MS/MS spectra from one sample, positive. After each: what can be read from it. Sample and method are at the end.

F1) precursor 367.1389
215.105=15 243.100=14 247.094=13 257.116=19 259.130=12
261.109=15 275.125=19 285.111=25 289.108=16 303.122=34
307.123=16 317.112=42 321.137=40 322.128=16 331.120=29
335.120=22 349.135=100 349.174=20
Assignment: Mass differences fit CH2O2 + H2O to 303.122. Elutes at 217 s.

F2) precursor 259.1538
97.101=5[C7H13+] 125.096=8[C8H13O+] 197.117=6[C11H17O3+] 213.127=4 215.127=71[C11H19O4+]
241.118=3 259.153=100[C13H23O5+ (precursor)]
Assignment: C13H23O5+; most likely C13H22O5 as [M+H]+. No structure assigned. A better scan would help confirm this. Elutes at 304 s.
Candidates, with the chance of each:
  1,4,7-trioxacyclohexadecane-8,16-dione, O=C1CCCCCCCC(=O)OCCOCCO1 as [M+H]+: 44%
  9-[2-(2-hydroxyethoxy)ethoxy]-9-oxononanoic acid, O=C(O)CCCCCCCC(=O)OCCOCCO as [M+H-H2O]+: 4%
  bis(2-hydroxyethyl) nonanedioate, O=C(CCCCCCCC(=O)OCCO)OCCO as [M+H-H2O]+: 3%
  none of these: 49%

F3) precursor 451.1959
313.144=38 327.154=63 341.137=45[C20H21O5+] 341.174=38[C21H25O4+] 345.132=38[C19H21O6+]
355.150=54 359.148=36[C20H23O6+] 369.168=82[C22H25O5+] 387.138=62 387.184=80
391.173=37[C21H27O7+] 397.164=36[C23H25O6+] 405.157=45 415.137=38 415.179=64
433.138=100 433.194=84 433.267=38
Assignment: Tentative composition C23H31O9+. Elutes at 289 s.

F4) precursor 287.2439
128.081=100[C5H10N3O+] 128.143=9[C8H18N+] 160.169=29[C9H22NO+] 196.169=19[C12H22NO+] 228.195=18[C13H26NO2+]
231.100=4 238.191=16[C13H24N3O+] 241.121=5 269.152=6 287.243=49[C14H31N4O2+ (precursor)]
Assignment: C14H31N4O2+; most likely C14H30N4O2 as [M+H]+. No structure assigned. Elutes at 306 s.

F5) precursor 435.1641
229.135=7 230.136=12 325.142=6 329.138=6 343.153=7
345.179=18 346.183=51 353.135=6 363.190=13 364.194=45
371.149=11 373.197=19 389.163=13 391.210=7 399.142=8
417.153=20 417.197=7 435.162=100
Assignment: Tentative composition C22H27O9+. A better scan would help confirm this. Elutes at 263 s.

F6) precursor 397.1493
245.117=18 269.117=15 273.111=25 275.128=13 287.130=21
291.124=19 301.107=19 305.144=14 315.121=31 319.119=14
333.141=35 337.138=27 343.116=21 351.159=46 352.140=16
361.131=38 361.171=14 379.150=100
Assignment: Likely metal adduct ion. A better scan would help confirm this. Elutes at 218 s.

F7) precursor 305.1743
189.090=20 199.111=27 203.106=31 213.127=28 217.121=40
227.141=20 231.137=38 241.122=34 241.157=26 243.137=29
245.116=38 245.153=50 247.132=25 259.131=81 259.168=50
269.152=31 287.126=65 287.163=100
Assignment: Mass differences fit H2O to 287.163, CH2O2 to 259.168, C2H6O to 259.131, C2H4O2 to 245.153. Elutes at 328 s.

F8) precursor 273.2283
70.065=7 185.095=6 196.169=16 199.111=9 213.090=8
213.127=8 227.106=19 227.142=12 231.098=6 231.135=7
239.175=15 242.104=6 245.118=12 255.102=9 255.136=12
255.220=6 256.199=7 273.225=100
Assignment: The ion is C13H29N4O2+. A better scan would help confirm this. Elutes at 256 s.

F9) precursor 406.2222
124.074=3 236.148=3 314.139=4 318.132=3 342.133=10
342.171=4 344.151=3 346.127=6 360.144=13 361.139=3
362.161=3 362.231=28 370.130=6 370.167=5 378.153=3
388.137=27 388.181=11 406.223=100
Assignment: Probably not a sample metabolite as such: calcium adduct ion, CaC16H36N3O6+. Elutes at 226 s.

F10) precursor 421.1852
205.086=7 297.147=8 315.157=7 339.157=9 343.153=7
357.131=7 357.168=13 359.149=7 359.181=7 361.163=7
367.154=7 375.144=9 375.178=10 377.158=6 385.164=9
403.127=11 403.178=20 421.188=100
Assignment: Mass differences fit 2 H2O to 385.164, CH2O2 to 375.178, C2H4O2 to 361.163, CH2O2 + H2O to 357.168. Elutes at 306 s.

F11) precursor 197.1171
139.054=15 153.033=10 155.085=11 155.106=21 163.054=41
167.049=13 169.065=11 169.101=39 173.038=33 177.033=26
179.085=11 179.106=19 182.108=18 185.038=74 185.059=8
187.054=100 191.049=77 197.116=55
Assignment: The ion is C11H17O3+. A better scan would help confirm this. Elutes at 282 s.

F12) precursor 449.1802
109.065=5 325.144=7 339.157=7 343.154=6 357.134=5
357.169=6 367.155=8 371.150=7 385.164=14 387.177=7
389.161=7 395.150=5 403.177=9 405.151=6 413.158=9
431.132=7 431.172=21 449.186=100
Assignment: Mass differences fit 2 H2O to 413.158. By mass alone: 109.065 C7H9O+. Elutes at 277 s.

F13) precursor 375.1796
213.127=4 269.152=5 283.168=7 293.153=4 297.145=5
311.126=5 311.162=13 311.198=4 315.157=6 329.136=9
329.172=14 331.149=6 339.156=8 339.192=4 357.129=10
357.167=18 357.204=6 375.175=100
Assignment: Mass differences fit CH2O2 to 329.172, C2H6O to 329.136, C2H4O2 to 315.157, CH2O2 + H2O to 311.162. Elutes at 347 s.

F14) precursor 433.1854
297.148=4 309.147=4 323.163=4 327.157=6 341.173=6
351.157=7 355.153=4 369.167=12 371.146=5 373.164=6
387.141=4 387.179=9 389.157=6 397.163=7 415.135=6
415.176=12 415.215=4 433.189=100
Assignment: Mass differences fit 2 H2O to 397.163, CH2O2 to 387.179, C2H4O2 to 373.164, CH2O2 + H2O to 369.167. Elutes at 312 s.

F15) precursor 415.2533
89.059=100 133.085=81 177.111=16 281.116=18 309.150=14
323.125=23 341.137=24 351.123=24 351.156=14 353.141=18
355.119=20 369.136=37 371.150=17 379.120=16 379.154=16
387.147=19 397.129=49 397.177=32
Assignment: [M+H]+ of C18H38O10; best candidate, uncertain: Nonaethylene glycol, OCCOCCOCCOCCOCCOCCOCCOCCOCCO. Elutes at 211 s.

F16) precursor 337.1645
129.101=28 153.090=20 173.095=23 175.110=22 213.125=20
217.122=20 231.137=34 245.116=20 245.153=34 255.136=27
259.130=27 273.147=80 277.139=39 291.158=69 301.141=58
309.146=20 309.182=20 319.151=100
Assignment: Mass differences fit CH2O2 to 291.158, CH2O2 + H2O to 273.147, C6H10O5 to 175.110. By mass alone: 173.095 C12H13O+, 153.090 C9H13O2+. Elutes at 349 s.

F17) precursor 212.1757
152.143=8[C10H18N+] 170.154=54[C10H20NO+] 192.057=9 200.062=2 212.175=100[C11H22N3O+ (precursor)]
Assignment: Tentative composition C11H22N3O+. Elutes at 266 s.

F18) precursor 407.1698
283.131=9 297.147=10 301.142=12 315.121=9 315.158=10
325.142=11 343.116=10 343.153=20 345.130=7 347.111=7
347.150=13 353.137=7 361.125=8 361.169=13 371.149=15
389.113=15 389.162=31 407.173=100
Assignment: Mass differences fit 3 H2O to 353.137, CH2O2 + H2O to 343.153. Elutes at 262 s.

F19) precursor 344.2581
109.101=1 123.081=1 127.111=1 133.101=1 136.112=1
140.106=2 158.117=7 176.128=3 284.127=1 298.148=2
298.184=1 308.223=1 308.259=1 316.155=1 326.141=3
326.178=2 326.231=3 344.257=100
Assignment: Tentative composition C22H34NO2+. This ion alone may not settle the call. Elutes at 352 s.

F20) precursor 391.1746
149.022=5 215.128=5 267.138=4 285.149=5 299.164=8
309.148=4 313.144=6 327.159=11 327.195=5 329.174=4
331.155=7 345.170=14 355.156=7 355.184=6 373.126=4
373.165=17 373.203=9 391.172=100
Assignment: C21H27O7+; most likely C21H26O7 as [M+H]+. No structure assigned. Elutes at 338 s.

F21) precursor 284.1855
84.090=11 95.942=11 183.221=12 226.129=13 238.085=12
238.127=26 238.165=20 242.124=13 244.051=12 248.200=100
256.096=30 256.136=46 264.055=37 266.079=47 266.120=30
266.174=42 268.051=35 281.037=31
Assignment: The ion is C15H26NO4+. A better scan would help confirm this. Elutes at 326 s.

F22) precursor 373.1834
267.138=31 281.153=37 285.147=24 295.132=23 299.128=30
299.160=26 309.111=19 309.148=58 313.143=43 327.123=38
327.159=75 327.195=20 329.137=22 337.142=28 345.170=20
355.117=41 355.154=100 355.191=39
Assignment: Probably not a sample metabolite as such: calcium adduct ion, CaC16H33N2O3S+. Elutes at 293 s.

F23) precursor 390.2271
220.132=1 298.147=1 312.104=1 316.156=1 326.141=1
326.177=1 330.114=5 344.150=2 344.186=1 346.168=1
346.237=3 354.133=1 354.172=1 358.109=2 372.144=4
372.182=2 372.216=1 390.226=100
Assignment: Probably not a sample metabolite as such: calcium adduct ion, CaC16H36N3O5+. Elutes at 273 s.

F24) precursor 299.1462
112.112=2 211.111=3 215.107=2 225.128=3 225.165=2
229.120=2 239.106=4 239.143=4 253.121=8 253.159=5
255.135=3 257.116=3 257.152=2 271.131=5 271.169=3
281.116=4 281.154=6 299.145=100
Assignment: Tentative composition C13H24NaO6+. This ion alone may not settle the call. Elutes at 305 s.

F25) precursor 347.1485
203.106=4[C13H15O2+] 227.106=4[C15H15O2+] 231.101=4[C14H15O3+] 241.122=6[C16H17O2+] 255.137=9[C17H19O2+]
257.154=4 259.130=4 273.147=7[C17H21O3+] 283.133=12 285.147=4[C18H21O3+]
287.129=6 301.111=4 301.142=24[C18H21O4+] 311.129=6 329.106=4
329.140=20 329.178=5 347.149=100[C19H23O6+ (precursor)]
Assignment: Tentative composition C19H23O6+. Possibly formed in the source. Elutes at 284 s.

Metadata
Source given for the study: environmental samples
Mass spectrometer: LTQ Orbitrap Elite
Preparation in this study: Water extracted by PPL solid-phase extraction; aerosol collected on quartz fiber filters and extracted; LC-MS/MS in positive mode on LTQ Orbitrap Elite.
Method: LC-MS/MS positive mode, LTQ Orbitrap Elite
Setting: surf zone
Latitude and longitude as deposited: 32.54 N, 117.13 W
Extract: PPL solid-phase extraction
Site: Border Field
Material: seawater or river water
Data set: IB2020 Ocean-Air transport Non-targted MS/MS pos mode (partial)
